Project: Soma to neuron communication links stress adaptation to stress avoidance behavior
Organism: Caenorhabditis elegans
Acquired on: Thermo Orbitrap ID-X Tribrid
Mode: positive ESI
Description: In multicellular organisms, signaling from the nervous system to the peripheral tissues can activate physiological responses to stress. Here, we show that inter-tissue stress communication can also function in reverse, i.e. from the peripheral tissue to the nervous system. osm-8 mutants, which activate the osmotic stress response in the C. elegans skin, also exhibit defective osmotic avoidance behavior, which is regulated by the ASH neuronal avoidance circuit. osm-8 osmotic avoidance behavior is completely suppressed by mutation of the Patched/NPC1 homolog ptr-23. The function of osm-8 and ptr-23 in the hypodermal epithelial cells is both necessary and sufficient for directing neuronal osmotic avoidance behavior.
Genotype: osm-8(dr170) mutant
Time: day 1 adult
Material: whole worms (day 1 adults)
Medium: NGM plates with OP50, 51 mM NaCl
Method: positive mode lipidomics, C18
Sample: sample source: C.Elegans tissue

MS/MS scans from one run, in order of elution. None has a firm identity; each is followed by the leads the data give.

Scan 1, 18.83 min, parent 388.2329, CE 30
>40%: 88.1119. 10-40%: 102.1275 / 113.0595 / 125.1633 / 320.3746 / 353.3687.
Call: Ion formula probably C19H34NO7+. This scan alone may not settle the call. Estimated probability 0.84. The spectrum may be mixed.
Assigned peaks: 88.1119 C5H14N+ | 102.1275 C6H16N+ | 113.0595 C6H9O2+

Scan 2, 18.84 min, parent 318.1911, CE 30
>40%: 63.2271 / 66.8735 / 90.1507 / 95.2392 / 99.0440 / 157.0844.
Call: Ion formula probably C15H28NO6+. This scan alone may not settle the call. Some main peaks are unassigned, so the spectrum may be mixed.

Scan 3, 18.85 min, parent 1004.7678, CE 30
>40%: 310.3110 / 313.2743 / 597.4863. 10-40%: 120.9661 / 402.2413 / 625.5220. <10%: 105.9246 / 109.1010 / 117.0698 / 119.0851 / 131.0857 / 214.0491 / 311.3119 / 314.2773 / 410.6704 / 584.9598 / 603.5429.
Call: [M+H]+ of C59H106NO9P; a weak lead is CCC=CCC=CCC=CCC=CCC=CCCCC(=O)OCC(COP(=O)(O)OCCNC(=O)CCCCCCCCCCCCCCCCC)OC(=O)CCCCCCCCCCCCCCC or something close to it. Likely class: Glycerophospholipids. Estimated probability 0.53.
Structure candidates for C59H106NO9P [M+H]+, most likely first: CCC=CCC=CCC=CCC=CCC=CCCCC(=O)OC(COC(=O)CCCCCCCCCCCCCCC)COP(=O)(O)OCCNC(=O)CCCCCCCCCCCCCCCCC, p=0.27 | CCC=CCC=CCC=CCC=CCC=CCCCC(=O)OCC(COP(=O)(O)OCCNC(=O)CCCCCCCCCCCCCCCCC)OC(=O)CCCCCCCCCCCCCCC, p=0.22 | other, p=0.51
Assigned peaks: 109.1010 C8H13+ | 117.0698 C9H9+ | 119.0851 C9H11+ | 131.0857 C10H11+ | 214.0491 C12H8NO3+ | 310.3110 C20H40NO+ | 402.2413 C27H32NO2+ | 597.4863 C39H65O4+
